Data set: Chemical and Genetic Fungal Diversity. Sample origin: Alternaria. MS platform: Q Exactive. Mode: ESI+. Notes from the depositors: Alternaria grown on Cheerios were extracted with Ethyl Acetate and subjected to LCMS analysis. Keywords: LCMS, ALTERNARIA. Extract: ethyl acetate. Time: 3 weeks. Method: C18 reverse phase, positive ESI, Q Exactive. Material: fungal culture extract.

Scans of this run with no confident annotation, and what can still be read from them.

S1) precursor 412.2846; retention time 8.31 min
(214.1073 1.000),
(182.1176 0.694) C10H16NO2+,
(412.2844 0.546) C26H38NO3+ precursor,
(394.2738 0.254) C26H36NO2+ loss of H2O,
(170.1176 0.173) C9H16NO2+,
(213.1638 0.145) C16H21+,
(196.0967 0.104) C10H14NO3+,
(225.1638 0.103) C17H21+,
(231.1743 0.090) C16H23O+,
(143.0856 0.088) C11H11+,
(384.2899 0.086) C25H38NO2+ loss of CO,
(217.1950 0.081) C16H25+,
(196.1333 0.075) C11H18NO2+,
(215.1107 0.069),
(224.1644 0.066) C13H22NO2+,
(97.0648 0.053) C6H9O+,
(201.1638 0.049) C15H21+,
(119.0855 0.047) C9H11+,
(109.1012 0.047) C8H13+,
(69.0700 0.046) C5H9+,
(62.0603 0.044) C2H8NO+,
(183.1207 0.043)
Best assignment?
The ion is C26H38NO3+. Class: Prenol lipids. Estimated probability 0.99.

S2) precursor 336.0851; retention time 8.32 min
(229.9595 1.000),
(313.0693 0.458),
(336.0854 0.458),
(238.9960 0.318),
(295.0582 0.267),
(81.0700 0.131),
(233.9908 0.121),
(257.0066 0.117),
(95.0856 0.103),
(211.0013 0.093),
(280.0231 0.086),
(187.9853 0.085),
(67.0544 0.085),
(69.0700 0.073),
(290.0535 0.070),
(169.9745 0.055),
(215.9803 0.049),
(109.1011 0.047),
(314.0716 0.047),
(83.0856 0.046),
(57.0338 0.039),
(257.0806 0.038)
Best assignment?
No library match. No formula scored well. By mass alone: 95.0856 C7H11+, 81.0700 C6H9+, 69.0700 C5H9+, 67.0544 C5H7+.

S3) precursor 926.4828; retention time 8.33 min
(135.0804 1.000) C9H11O+,
(191.1066 0.799) C12H15O2+,
(173.0961 0.227) C12H13O+,
(107.0491 0.118) C7H7O+,
(325.1796 0.101) C21H25O3+,
(161.0960 0.086) C11H13O+,
(133.0649 0.079) C9H9O+,
(147.0804 0.051) C10H11O+,
(475.2478 0.050) C30H35O5+,
(419.2214 0.049) C27H31O4+,
(192.1100 0.043),
(323.1640 0.035),
(136.0838 0.035),
(267.1380 0.030),
(457.2373 0.029),
(121.0648 0.023),
(189.0909 0.023),
(209.1171 0.022)
Which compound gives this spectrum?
[M+NH4]+ of C57H64O10; best candidate, uncertain: CC(C)(c1ccc(OCC(O)COc2ccc(C(C)(C)c3ccc(OCC4CO4)cc3)cc2)cc1)c1ccc(OCC(O)COc2ccc(C(C)(C)c3ccc(OCC4CO4)cc3)cc2)cc1. Class: Benzene and substituted derivatives. Estimated probability 0.65.
Chance of each structure for C57H64O10 [M+NH4]+: CC(C)(c1ccc(OCC(O)COc2ccc(C(C)(C)c3ccc(OCC4CO4)cc3)cc2)cc1)c1ccc(OCC(O)COc2ccc(C(C)(C)c3ccc(OCC4CO4)cc3)cc2)cc1 0.65 | other 0.35

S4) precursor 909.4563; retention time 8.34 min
(135.0804 1.000) C9H11O+,
(173.0961 0.394) C12H13O+,
(133.0649 0.322) C9H9O+,
(191.1067 0.183) C12H15O2+,
(325.1797 0.155) C21H25O3+,
(107.0491 0.127) C7H7O+,
(209.1172 0.124) C12H17O3+,
(285.1485 0.075) C18H21O3+,
(105.0699 0.074) C8H9+,
(147.0804 0.073) C10H11O+,
(457.2371 0.048) C30H33O4+,
(161.0960 0.046) C11H13O+,
(136.0838 0.045),
(267.1381 0.038),
(175.1118 0.036),
(327.1954 0.034),
(145.0648 0.033),
(189.0910 0.032),
(121.0648 0.026),
(159.0805 0.023),
(171.0805 0.022),
(174.0996 0.021)
Annotation?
[M+H]+ of C57H64O10; best candidate, uncertain: CC(C)(c1ccc(OCC(O)COc2ccc(C(C)(C)c3ccc(OCC4CO4)cc3)cc2)cc1)c1ccc(OCC(O)COc2ccc(C(C)(C)c3ccc(OCC4CO4)cc3)cc2)cc1. Estimated probability 0.56.
Chance of each structure for C57H64O10 [M+H]+: CC(C)(c1ccc(OCC(O)COc2ccc(C(C)(C)c3ccc(OCC4CO4)cc3)cc2)cc1)c1ccc(OCC(O)COc2ccc(C(C)(C)c3ccc(OCC4CO4)cc3)cc2)cc1 0.56 | other 0.44

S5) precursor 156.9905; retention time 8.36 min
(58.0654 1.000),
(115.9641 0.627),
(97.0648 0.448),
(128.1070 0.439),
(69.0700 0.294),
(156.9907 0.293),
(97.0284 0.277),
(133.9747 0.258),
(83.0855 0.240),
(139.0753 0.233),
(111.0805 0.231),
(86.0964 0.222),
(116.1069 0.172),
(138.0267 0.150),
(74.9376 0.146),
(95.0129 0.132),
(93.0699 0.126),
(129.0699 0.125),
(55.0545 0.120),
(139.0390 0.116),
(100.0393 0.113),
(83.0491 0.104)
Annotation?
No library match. No formula scored well.

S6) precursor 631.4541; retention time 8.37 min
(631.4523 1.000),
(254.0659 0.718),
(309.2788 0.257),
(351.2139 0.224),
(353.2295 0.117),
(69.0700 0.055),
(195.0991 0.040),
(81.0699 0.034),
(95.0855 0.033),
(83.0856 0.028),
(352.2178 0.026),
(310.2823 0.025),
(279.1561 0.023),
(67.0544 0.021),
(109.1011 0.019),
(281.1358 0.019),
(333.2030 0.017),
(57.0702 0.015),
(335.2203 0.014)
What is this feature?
Tentative composition C36H64NaO7+. A better scan would help confirm this.

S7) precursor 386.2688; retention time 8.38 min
(214.1073 1.000),
(386.2685 0.968) C24H36NO3+ precursor,
(368.2581 0.591) C24H34NO2+ loss of H2O,
(170.1175 0.486) C9H16NO2+,
(173.1324 0.302) C13H17+,
(196.1332 0.258) C11H18NO2+,
(191.1794 0.173) C14H23+,
(175.1481 0.105) C13H19+,
(196.0966 0.100) C10H14NO3+,
(369.2614 0.091),
(199.1481 0.088) C15H19+,
(182.1177 0.078) C10H16NO2+,
(95.0855 0.071) C7H11+,
(215.1108 0.069),
(189.1637 0.058) C14H21+,
(119.0855 0.055) C9H11+,
(358.2739 0.051) C23H36NO2+ loss of CO,
(311.1874 0.049),
(147.1167 0.045) C11H15+,
(187.1481 0.044) C14H19+,
(135.1169 0.044) C10H15+,
(217.1587 0.041) C15H21O+
Identity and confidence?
C24H36NO3+; most likely C24H35NO3 as [M+H]+. No structure assigned. Estimated probability 0.92.

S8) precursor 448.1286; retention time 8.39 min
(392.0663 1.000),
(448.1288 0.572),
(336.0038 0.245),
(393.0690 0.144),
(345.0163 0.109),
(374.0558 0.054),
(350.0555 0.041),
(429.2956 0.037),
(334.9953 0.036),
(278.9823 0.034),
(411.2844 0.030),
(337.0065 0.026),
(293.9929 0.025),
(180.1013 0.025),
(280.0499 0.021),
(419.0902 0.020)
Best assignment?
Likely metal adduct ion. Estimated probability 0.50.

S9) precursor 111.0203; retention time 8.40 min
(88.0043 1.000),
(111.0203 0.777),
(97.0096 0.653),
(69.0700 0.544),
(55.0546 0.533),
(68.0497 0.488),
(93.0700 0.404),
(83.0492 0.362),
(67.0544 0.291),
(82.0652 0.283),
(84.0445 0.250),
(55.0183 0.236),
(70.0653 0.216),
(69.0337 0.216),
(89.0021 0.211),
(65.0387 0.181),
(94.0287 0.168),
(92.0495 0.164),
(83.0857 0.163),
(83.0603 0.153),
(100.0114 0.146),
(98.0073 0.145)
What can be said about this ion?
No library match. No formula scored well. By mass alone: 55.0183 C3H3O+.

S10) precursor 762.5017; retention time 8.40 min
(184.0733 1.000),
(120.9661 0.441),
(457.2323 0.391) C21H39NaO7P+,
(426.2376 0.258) C20H38NNaO5P+,
(337.2735 0.198) C21H37O3+,
(185.0769 0.132),
(86.0964 0.099) C5H12N+,
(306.2790 0.073) C20H36NO+,
(328.2609 0.063) C20H35NNaO+,
(458.2356 0.059),
(164.0082 0.056) C2H8NNaO4P+,
(359.2554 0.049) C21H36NaO3+,
(81.0699 0.047) C6H9+,
(762.4937 0.047),
(95.0855 0.044) C7H11+,
(124.9998 0.044),
(195.0029 0.042) C3H9NaO6P+,
(67.0543 0.031),
(427.2408 0.031),
(338.2769 0.029),
(69.0700 0.028),
(109.1011 0.026)
What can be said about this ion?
Tentative composition C41H74NNaO8P+. A better scan would help confirm this. Estimated probability 0.59.

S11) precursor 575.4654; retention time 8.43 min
(81.0699 1.000) C6H9+,
(95.0855 0.900) C7H11+,
(67.0544 0.664) C5H7+,
(109.1012 0.440) C8H13+,
(147.1168 0.425) C11H15+,
(279.2317 0.399) C18H31O2+,
(123.1168 0.386) C9H15+,
(69.0700 0.265) C5H9+,
(83.0855 0.241) C6H11+,
(57.0702 0.235) C4H9+,
(165.1274 0.225) C11H17O+,
(71.0856 0.225) C5H11+,
(121.1012 0.208) C9H13+,
(137.1325 0.193) C10H17+,
(93.0699 0.184) C7H9+,
(107.0856 0.179) C8H11+,
(97.1012 0.176) C7H13+,
(119.0855 0.168) C9H11+,
(105.0699 0.153) C8H9+,
(557.4557 0.132) C36H61O4+ loss of H2O,
(55.0545 0.128) C4H7+,
(85.1012 0.122) C6H13+
Which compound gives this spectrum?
Tentative composition C36H63O5+.

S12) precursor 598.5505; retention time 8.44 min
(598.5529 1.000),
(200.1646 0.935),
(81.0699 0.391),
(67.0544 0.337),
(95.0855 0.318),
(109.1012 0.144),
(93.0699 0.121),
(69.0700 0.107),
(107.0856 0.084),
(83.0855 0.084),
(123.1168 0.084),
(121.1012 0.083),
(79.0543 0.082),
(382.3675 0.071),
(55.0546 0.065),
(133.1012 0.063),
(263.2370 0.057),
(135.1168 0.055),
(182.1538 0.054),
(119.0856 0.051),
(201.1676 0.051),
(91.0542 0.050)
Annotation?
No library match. No formula scored well. By mass alone: 135.1168 C10H15+, 133.1012 C10H13+, 123.1168 C9H15+, 121.1012 C9H13+, 119.0856 C9H11+, 109.1012 C8H13+, 107.0856 C8H11+, 95.0855 C7H11+, 93.0699 C7H9+, 91.0542 C7H7+, 83.0855 C6H11+, 81.0699 C6H9+, 79.0543 C6H7+, 69.0700 C5H9+, 67.0544 C5H7+, 55.0546 C4H7+.

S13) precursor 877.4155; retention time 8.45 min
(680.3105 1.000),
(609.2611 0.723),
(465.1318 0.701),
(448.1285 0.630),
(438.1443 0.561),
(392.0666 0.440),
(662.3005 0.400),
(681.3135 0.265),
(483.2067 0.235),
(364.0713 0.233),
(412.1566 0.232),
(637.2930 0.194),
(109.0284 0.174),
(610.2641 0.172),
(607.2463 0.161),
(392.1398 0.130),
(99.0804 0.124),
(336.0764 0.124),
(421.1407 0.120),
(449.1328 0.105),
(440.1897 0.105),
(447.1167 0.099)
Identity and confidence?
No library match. No formula scored well. By mass alone: 109.0284 C6H5O2+, 99.0804 C6H11O+.

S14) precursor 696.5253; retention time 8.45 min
(309.2787 1.000) C20H37O2+,
(89.0597 0.163) C4H9O2+,
(310.2822 0.126),
(133.0860 0.107) C6H13O3+,
(177.1123 0.031),
(95.0855 0.029),
(81.0700 0.027),
(69.0700 0.027),
(83.0855 0.026),
(625.2582 0.024),
(97.1012 0.021),
(109.1012 0.020)
What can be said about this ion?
[M+NH4]+ of C36H70O11; a weak lead is CCCCCCCCC=CCCCCCCCC(=O)OCCOCCOCCOCCOCCOCCOCCOCCOCCO or something close to it. Class: Fatty Acyls. Estimated probability 0.65.
Chance of each structure for C36H70O11 [M+NH4]+: CCCCCCCCC=CCCCCCCCC(=O)OCCOCCOCCOCCOCCOCCOCCOCCOCCO 0.65 | other 0.35

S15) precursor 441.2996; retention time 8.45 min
(201.1638 1.000) C15H21+,
(315.2317 0.713) C21H31O2+,
(69.0700 0.591) C5H9+,
(400.2482 0.474),
(196.0969 0.463),
(149.1325 0.365) C11H17+,
(107.0855 0.253) C8H11+,
(145.1012 0.250) C11H13+,
(382.2376 0.240),
(83.0855 0.230) C6H11+,
(81.0699 0.205) C6H9+,
(95.0856 0.198) C7H11+,
(109.0648 0.187) C7H9O+,
(105.0699 0.180) C8H9+,
(178.0862 0.170),
(191.1068 0.164) C12H15O2+,
(93.0699 0.154) C7H9+,
(121.1012 0.150) C9H13+,
(57.0702 0.133) C4H9+,
(332.1853 0.129),
(163.1481 0.128) C12H19+,
(60.0447 0.123)
Best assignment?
C28H41O4+; most likely C28H40O4 as [M+H]+. No structure assigned. Estimated probability 0.82.

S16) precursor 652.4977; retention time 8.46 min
(309.2788 1.000) C20H37O2+,
(89.0597 0.116),
(310.2822 0.114),
(133.0860 0.078),
(177.1123 0.024),
(83.0855 0.020)
What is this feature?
[M+NH4]+ of C34H66O10; a weak lead is CCCCCCCCC=CCCCCCCCC(=O)OCCOCCOCCOCCOCCOCCOCCOCCO or something close to it. Class: Fatty Acyls. Estimated probability 0.59.
Chance of each structure for C34H66O10 [M+NH4]+: CCCCCCCCC=CCCCCCCCC(=O)OCCOCCOCCOCCOCCOCCOCCOCCO 0.59 | other 0.41

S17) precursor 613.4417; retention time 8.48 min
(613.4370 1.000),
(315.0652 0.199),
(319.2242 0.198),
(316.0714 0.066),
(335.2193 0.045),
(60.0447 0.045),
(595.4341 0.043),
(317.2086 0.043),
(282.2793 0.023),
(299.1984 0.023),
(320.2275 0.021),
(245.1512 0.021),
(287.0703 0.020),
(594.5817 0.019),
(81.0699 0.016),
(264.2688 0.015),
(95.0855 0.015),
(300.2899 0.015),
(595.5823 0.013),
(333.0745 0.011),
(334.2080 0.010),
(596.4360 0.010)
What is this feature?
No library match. No formula scored well. By mass alone: 95.0855 C7H11+, 81.0699 C6H9+, 60.0447 C2H6NO+.

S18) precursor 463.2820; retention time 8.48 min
(463.2815 1.000) C28H40NaO4+ precursor,
(355.2242 0.174) C21H32NaO3+,
(303.2319 0.111) C20H31O2+,
(161.1325 0.042) C12H17+,
(445.3331 0.041),
(271.2057 0.032) C19H27O+,
(285.2210 0.032) C20H29O+,
(253.1955 0.026) C19H25+,
(356.2280 0.024),
(304.2356 0.016),
(426.2727 0.015),
(396.2514 0.014),
(409.2714 0.014) C25H38NaO3+ loss of C3H2O,
(408.2617 0.011),
(427.2737 0.011),
(131.0468 0.011) C7H8NaO+,
(85.0649 0.011) C5H9O+,
(387.2898 0.010) C25H39O3+ loss of C3HNaO,
(113.0598 0.009) C6H9O2+,
(95.0856 0.009) C7H11+,
(121.1012 0.008) C9H13+,
(147.1167 0.007) C11H15+
Identity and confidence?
C28H40NaO4+; most likely C28H40O4 as [M+Na]+. No structure assigned. Estimated probability 0.79.
Chance of each structure for C28H40O4 [M+Na]+: Jiangxienone, CC(C)C(C)C=CC(C)C1CCC2C(=CC(=O)OC3(C)CCC=CC3=O)C(=O)CCC21C 0.43 | other 0.57

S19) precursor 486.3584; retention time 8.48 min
(315.2317 1.000) C21H31O2+,
(149.1325 0.213) C11H17+,
(69.0700 0.193) C5H9+,
(316.2350 0.134),
(446.2663 0.128),
(191.1067 0.115) C12H15O2+,
(109.0648 0.094) C7H9O+,
(85.0284 0.088) C4H5O2+,
(83.0855 0.078) C6H11+,
(219.2107 0.063) C16H27+,
(333.2422 0.062) C21H33O3+,
(125.1326 0.060) C9H17+,
(245.1535 0.054) C16H21O2+,
(95.0855 0.051) C7H11+,
(57.0702 0.046) C4H9+,
(107.0855 0.046) C8H11+,
(163.1480 0.037),
(93.0699 0.036),
(81.0700 0.035),
(390.0706 0.034),
(147.1170 0.032),
(231.1378 0.032)
Annotation?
Tentative composition C30H48NO4+. This ion alone may not settle the call. Estimated probability 0.63.

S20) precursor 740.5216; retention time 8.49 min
(306.2791 1.000) C20H36NO+,
(337.2736 0.239) C21H37O3+,
(599.5033 0.136) C39H67O4+,
(307.2823 0.128),
(81.0699 0.116) C6H9+,
(95.0855 0.096) C7H11+,
(67.0544 0.080) C5H7+,
(69.0700 0.047) C5H9+,
(109.1012 0.044) C8H13+,
(600.5069 0.040),
(83.0855 0.036),
(338.2770 0.033),
(93.0699 0.033),
(123.1169 0.029),
(121.1012 0.024),
(107.0856 0.022),
(55.0546 0.021),
(97.1012 0.021),
(79.0543 0.021)
Identity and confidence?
[M+H]+ of C41H74NO8P; a weak lead is LNAPE 18:2/N-18:2, CCCCCC=CCC=CCCCCCCCC(=O)NCCOP(=O)(O)OCC(O)COC(=O)CCCCCCCC=CCC=CCCCCC or something close to it. Class: Glycerophospholipids. Estimated probability 0.63.
Chance of each structure for C41H74NO8P [M+H]+: LNAPE 18:2/N-18:2, CCCCCC=CCC=CCCCCCCCC(=O)NCCOP(=O)(O)OCC(O)COC(=O)CCCCCCCC=CCC=CCCCCC 0.63 | other 0.37

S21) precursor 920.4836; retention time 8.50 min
(85.0284 1.000) C4H5O2+,
(99.0804 0.604) C6H11O+,
(71.0856 0.253) C5H11+,
(211.0601 0.238) C10H11O5+,
(127.0390 0.237) C6H7O3+,
(109.0284 0.146) C6H5O2+,
(285.1332 0.122) C14H21O6+,
(81.0335 0.032),
(169.0495 0.031),
(225.1122 0.029),
(86.0316 0.022),
(100.0837 0.020)
Identity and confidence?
C44H74NO19+; most likely C44H70O19 as [M+NH4]+. No structure assigned. Estimated probability 0.87.

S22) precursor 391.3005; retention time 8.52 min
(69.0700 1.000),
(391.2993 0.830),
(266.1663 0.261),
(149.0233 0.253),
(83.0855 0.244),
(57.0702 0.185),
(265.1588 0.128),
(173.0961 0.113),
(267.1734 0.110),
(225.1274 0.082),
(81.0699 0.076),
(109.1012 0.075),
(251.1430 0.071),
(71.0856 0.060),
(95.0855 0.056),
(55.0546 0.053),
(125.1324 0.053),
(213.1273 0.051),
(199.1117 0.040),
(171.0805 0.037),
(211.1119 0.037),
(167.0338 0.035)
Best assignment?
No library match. Tentative formulas, best first: C28H39O+ (score 0.76, explains 88%). Assuming C28H39O+: fragments: 265.1588 C19H21O+, 251.1430 C18H19O+, 225.1274 C16H17O+, 213.1273 C15H17O+, 173.0961 C12H13O+, 125.1324 C9H17+, 109.1012 C8H13+, 95.0855 C7H11+, 83.0855 C6H11+, 81.0699 C6H9+, 71.0856 C5H11+, 69.0700 C5H9+, 57.0702 C4H9+, 55.0546 C4H7+.
